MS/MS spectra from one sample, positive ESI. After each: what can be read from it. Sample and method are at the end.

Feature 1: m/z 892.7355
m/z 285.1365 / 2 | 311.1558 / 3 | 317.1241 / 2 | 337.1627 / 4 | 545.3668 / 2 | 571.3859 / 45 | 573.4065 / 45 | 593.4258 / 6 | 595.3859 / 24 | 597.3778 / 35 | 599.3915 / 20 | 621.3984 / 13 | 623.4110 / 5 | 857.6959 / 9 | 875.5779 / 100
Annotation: Tentative composition C57H98NO6+. Some main peaks are unassigned, so the spectrum may be mixed. Eluted at 26.0 min.

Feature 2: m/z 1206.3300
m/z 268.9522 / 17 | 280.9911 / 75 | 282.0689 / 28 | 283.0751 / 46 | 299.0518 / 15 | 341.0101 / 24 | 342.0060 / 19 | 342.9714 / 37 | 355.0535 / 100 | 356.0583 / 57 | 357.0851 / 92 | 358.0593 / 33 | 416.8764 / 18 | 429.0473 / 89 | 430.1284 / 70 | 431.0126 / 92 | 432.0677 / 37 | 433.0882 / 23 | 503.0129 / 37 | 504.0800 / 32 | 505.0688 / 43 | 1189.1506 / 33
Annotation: Likely siloxane background ion. This scan alone may not settle the call. Eluted at 25.7 min.

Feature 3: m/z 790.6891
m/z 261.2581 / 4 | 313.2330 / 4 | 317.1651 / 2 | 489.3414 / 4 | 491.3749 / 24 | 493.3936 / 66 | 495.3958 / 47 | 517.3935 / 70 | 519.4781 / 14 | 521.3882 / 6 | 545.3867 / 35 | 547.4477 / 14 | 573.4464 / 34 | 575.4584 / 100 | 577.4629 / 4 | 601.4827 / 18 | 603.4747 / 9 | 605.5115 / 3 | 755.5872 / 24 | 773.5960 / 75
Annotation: The ion is C49H92NO6+. This scan alone may not settle the call. Some main peaks are unassigned, so the spectrum may be mixed. Eluted at 26.0 min.

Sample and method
Species: Homo sapiens
Mass spectrometer: LTQ Velos ETD
Material: blood plasma
Method: LC-MS/MS lipidomics, positive mode
Clinical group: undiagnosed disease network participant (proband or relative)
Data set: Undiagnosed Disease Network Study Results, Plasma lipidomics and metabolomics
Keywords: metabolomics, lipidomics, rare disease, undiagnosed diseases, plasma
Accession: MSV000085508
